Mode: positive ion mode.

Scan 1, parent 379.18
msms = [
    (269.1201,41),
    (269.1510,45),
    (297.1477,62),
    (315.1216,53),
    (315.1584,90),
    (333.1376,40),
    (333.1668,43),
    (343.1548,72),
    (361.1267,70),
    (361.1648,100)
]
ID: Likely calcium adduct ion: CaC16H34NO4Cl+. Confidence 0.55. RT = 322 s

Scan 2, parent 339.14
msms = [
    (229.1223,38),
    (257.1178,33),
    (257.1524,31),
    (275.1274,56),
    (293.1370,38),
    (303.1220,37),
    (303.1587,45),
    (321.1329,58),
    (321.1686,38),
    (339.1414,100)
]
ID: Likely calcium adduct ion: CaC17H28O2Cl+. Confidence 0.60. RT = 322 s

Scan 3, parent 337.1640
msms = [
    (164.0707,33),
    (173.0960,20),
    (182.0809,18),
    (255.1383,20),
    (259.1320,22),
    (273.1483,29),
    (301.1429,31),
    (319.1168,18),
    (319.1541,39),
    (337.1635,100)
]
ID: No formula scored well. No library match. RT = 323 s

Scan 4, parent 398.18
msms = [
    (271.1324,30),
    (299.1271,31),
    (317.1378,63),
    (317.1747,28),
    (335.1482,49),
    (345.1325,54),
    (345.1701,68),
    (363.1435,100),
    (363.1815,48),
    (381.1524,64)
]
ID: No formula scored well. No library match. RT = 325 s

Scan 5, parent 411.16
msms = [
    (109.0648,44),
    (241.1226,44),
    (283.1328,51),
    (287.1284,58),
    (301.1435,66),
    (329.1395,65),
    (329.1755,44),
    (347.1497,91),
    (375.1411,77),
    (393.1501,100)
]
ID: Likely metal adduct ion. Confidence 0.59. RT = 326 s

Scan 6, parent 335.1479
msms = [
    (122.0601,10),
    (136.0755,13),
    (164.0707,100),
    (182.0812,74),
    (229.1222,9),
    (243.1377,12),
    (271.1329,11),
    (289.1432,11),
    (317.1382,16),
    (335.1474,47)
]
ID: Low-mass fragments fit 136.0755 C8H10NO+, 122.0601 C7H8NO+. No formula scored well. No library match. RT = 328 s

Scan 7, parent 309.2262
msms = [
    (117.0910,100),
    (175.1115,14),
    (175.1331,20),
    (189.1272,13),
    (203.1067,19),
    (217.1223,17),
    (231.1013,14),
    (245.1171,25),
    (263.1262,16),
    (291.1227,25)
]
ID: Low-mass fragments fit 117.0910 C6H13O2+. No formula scored well. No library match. RT = 329 s

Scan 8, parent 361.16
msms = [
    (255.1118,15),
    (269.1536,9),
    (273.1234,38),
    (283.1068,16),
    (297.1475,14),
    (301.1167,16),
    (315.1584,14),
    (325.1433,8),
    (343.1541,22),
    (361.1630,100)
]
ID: Likely metal adduct ion. Confidence 0.58. RT = 331 s

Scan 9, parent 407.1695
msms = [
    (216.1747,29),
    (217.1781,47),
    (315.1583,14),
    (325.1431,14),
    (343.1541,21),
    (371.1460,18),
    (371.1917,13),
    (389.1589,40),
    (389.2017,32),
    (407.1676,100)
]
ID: No formula scored well. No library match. RT = 331 s

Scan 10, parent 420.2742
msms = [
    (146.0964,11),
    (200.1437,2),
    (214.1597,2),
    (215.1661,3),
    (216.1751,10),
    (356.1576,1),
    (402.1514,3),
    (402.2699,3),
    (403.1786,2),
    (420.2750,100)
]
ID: Low-mass fragments fit 146.0964 C10H12N+. No formula scored well. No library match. RT = 332 s

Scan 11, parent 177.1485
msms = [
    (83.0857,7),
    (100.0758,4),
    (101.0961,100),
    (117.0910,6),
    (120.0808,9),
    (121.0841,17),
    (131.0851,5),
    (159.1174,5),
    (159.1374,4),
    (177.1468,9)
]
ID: Low-mass fragments fit 117.0910 C6H13O2+, 101.0961 C6H13O+. No formula scored well. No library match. RT = 332 s

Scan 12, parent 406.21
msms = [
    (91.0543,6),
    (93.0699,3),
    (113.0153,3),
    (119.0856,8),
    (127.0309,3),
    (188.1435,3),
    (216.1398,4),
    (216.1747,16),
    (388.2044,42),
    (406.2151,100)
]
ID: Low-mass fragments fit 119.0856 C9H11+, 93.0699 C7H9+, 91.0543 C7H7+. No formula scored well. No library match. RT = 333 s

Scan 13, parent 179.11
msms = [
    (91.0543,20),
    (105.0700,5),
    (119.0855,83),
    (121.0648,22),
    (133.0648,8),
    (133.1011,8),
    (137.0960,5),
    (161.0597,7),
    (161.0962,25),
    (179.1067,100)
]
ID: No formula scored well. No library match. RT = 333 s

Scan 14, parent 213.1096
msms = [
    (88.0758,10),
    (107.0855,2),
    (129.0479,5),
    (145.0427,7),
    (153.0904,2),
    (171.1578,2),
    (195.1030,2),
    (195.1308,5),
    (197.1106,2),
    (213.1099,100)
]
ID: Low-mass fragments fit 88.0758 C4H10NO+. No formula scored well. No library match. RT = 334 s

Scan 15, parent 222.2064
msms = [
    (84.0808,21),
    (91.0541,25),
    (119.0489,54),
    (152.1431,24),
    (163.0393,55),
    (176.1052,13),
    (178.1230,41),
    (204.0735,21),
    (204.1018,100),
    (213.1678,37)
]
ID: No formula scored well. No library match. RT = 334 s

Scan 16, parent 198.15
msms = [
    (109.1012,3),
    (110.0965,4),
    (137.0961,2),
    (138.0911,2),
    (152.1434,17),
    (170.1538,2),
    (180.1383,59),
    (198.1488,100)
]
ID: Low-mass fragments fit 152.1434 C10H18N+, 110.0965 C7H12N+, 109.1012 C8H13+. No formula scored well. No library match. RT = 334 s

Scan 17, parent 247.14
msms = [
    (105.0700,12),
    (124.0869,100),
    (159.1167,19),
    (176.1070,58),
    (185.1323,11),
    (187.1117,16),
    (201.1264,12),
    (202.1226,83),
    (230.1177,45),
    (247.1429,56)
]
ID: Low-mass fragments fit 124.0869 C6H10N3+, 105.0700 C8H9+. No formula scored well. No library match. RT = 334 s

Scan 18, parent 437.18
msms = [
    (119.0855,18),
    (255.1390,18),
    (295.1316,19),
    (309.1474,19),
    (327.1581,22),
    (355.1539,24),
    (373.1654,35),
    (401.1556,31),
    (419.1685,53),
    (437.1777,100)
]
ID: Low-mass fragments fit 119.0855 C9H11+. No formula scored well. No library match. RT = 336 s

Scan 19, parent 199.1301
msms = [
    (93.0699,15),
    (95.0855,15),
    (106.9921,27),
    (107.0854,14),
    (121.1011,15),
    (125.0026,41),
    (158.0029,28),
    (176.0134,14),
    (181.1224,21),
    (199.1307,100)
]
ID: No formula scored well. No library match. RT = 337 s

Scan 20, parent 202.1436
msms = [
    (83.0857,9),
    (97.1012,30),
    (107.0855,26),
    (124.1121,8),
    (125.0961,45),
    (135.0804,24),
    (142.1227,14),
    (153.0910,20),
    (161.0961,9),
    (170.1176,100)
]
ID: Low-mass fragments fit 170.1176 C9H16NO2+, 142.1227 C8H16NO+, 125.0961 C8H13O+, 124.1121 C8H14N+, 97.1012 C7H13+, 83.0857 C6H11+. No formula scored well. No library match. RT = 339 s

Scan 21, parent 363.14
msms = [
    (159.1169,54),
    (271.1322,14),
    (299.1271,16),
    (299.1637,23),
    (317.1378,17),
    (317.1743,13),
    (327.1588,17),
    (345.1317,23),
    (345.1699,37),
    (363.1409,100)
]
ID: Low-mass fragments fit 159.1169 C12H15+. No formula scored well. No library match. RT = 339 s

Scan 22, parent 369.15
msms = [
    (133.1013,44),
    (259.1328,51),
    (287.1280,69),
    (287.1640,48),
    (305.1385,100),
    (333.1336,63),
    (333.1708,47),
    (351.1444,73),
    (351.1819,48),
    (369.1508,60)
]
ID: Low-mass fragments fit 133.1013 C10H13+. No formula scored well. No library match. RT = 339 s

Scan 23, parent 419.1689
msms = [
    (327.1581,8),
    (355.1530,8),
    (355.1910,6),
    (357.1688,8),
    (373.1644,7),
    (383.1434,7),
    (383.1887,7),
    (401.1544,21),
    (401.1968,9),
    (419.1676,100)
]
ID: No formula scored well. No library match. RT = 340 s

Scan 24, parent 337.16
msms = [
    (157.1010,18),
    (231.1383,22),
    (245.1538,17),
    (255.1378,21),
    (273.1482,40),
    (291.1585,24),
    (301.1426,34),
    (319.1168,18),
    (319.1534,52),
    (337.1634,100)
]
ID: Likely calcium adduct ion: CaC13H31NO4S+. Confidence 0.70. RT = 340 s

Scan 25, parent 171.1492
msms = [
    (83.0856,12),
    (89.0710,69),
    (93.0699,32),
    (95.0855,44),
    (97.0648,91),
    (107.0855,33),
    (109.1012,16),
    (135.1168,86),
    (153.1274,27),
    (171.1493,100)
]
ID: Low-mass fragments fit 109.1012 C8H13+, 97.0648 C6H9O+, 95.0855 C7H11+, 89.0710 C3H9N2O+, 83.0856 C6H11+. No formula scored well. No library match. RT = 340 s

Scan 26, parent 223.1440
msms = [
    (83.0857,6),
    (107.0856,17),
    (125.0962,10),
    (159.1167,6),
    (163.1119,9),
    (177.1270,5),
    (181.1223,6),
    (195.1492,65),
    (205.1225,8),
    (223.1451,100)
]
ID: Low-mass fragments fit 163.1119 C11H15O+, 159.1167 C12H15+, 125.0962 C8H13O+, 107.0856 C8H11+, 83.0857 C6H11+. No formula scored well. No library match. RT = 341 s

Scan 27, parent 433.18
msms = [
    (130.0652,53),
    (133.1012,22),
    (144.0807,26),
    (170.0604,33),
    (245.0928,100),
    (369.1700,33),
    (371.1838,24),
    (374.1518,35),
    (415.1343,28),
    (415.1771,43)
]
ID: Low-mass fragments fit 144.0807 C10H10N+, 133.1012 C10H13+, 130.0652 C9H8N+. No formula scored well. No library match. RT = 341 s

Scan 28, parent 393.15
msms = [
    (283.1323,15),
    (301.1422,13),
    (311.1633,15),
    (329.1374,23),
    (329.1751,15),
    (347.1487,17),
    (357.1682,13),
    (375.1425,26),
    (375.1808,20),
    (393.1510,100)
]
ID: Likely calcium adduct ion: CaC15H31NO6S+. Confidence 0.52. RT = 341 s

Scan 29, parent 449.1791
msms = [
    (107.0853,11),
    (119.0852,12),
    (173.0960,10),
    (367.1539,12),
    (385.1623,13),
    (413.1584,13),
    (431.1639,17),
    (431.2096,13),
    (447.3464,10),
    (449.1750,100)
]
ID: Low-mass fragments fit 119.0852 C9H11+, 107.0853 C8H11+. No formula scored well. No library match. RT = 343 s

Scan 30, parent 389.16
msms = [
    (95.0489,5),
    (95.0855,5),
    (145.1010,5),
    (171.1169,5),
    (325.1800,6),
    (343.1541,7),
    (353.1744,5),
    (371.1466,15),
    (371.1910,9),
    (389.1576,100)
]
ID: Low-mass fragments fit 171.1169 C13H15+, 145.1010 C11H13+, 95.0855 C7H11+, 95.0489 C6H7O+. No formula scored well. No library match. RT = 345 s

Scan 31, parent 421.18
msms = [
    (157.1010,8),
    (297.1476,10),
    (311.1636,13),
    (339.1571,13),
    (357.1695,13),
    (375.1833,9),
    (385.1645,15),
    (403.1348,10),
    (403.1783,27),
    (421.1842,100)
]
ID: Low-mass fragments fit 157.1010 C12H13+. No formula scored well. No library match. RT = 346 s

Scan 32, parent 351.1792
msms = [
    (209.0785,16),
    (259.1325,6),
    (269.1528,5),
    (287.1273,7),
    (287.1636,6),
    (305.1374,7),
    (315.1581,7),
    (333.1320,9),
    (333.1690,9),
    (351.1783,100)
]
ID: No formula scored well. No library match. RT = 346 s

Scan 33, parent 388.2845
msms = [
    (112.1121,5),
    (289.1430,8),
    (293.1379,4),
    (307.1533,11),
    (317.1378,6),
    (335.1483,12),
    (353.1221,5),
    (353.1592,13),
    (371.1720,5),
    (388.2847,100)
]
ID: Low-mass fragments fit 112.1121 C7H14N+. No formula scored well. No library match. RT = 346 s

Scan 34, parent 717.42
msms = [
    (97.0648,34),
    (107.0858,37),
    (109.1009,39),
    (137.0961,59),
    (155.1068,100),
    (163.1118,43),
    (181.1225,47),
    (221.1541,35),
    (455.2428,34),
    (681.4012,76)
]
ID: Low-mass fragments fit 163.1118 C11H15O+, 155.1068 C9H15O2+, 137.0961 C9H13O+, 109.1009 C8H13+, 107.0858 C8H11+, 97.0648 C6H9O+. No formula scored well. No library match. RT = 347 s

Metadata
Source given for the study: environmental samples
Instrument: Q Exactive
Setting: coral reef
Material: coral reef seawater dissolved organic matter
Extract: PPL solid phase extraction
Study: Coral Reef DOM - HRAMP
Accession: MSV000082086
